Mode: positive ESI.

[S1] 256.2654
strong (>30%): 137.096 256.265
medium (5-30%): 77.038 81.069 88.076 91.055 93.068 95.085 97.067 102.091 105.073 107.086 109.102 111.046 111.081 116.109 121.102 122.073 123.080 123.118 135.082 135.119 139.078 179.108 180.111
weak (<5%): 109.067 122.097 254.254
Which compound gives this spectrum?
Likely formula C16H33NO ([M+H]+, ion C16H34NO+). tR 8.3 min.

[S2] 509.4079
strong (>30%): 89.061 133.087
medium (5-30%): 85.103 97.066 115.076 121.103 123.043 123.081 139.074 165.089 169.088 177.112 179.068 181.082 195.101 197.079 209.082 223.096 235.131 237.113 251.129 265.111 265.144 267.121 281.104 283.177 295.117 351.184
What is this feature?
By mass alone: 89.061 C4H9O2+, 85.103 C6H13+. No formula scored well. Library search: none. tR 8.0 min.

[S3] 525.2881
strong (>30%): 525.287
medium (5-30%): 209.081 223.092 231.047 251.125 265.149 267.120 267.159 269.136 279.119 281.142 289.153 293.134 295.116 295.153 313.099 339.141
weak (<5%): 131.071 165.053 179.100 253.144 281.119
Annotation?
Likely undecaethylene glycol, OCCOCCOCCOCCOCCOCCOCCOCCOCCOCCOCCO (C22H46O12, [M+Na]+). Class: Organooxygen compounds. Another ion of the same compound would help confirm this. Estimated probability 0.76. tR 3.8 min.

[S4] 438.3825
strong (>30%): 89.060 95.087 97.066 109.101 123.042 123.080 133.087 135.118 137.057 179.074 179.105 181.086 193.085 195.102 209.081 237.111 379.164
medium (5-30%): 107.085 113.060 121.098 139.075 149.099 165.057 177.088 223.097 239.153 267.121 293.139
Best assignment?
By mass alone: 97.066 C6H9O+, 95.087 C7H11+, 89.060 C4H9O2+. No formula scored well. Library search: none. tR 8.1 min.

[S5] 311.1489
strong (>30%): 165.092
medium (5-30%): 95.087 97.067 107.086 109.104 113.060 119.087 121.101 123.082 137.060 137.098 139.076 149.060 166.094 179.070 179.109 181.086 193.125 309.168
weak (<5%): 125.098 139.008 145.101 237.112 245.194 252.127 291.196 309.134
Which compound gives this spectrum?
Mass differences fit C6H10O4 to 165.092. Likely formula C16H22O6 ([M+H]+, ion C16H23O6+). Estimated probability 0.73. tR 6.9 min.

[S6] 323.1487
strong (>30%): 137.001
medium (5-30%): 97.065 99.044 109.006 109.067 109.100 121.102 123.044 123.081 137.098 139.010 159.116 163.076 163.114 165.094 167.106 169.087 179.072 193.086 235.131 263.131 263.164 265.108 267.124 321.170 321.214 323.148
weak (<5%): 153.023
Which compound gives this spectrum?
Tentative composition C15H24NaO6+. The call may need more than this one scan. Estimated probability 0.67. tR 6.9 min.

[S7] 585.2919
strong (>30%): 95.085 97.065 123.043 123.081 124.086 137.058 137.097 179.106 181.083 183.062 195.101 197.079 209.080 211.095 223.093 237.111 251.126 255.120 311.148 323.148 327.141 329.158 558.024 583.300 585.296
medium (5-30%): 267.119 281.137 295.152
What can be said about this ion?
No formula scored well. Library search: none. tR 10.6 min.

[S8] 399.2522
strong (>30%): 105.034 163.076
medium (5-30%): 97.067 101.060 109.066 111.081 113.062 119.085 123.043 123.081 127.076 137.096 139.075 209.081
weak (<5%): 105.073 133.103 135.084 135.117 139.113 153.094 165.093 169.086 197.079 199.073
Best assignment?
[M+H]+ of C18H39O7P; a weak lead is Tri(butoxyethyl)phosphate, CCCCOCCOP(=O)(OCCOCCCC)OCCOCCCC or something close to it. Another ion of the same compound would help confirm this. Estimated probability 0.58. tR 7.2 min.

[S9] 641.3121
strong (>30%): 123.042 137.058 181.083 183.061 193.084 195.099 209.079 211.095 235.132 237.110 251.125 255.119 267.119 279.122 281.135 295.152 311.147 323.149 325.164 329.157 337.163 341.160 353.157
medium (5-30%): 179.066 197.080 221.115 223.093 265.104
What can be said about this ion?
Formula candidates: C30H50NaO13+, score 0.10. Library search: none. tR 12.7 min.

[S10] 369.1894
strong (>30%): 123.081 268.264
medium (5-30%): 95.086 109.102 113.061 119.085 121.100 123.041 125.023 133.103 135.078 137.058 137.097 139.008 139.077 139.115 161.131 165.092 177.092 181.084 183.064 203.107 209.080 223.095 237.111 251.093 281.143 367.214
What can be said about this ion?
By mass alone: 109.102 C8H13+, 95.086 C7H11+. No formula scored well. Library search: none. tR 6.3 min.

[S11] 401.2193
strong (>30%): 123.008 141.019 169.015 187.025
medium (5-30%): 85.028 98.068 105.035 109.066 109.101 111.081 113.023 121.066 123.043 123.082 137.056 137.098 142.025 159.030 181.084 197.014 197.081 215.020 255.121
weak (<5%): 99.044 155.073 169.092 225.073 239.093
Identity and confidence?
Likely formula C20H32O8 ([M+H]+, ion C20H33O8+). Class: Carboxylic acids and derivatives. Estimated probability 0.86. tR 7.4 min.

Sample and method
Instrument: maXis
Method: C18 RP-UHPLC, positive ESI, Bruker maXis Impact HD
Run type: blank
Project: feeding study
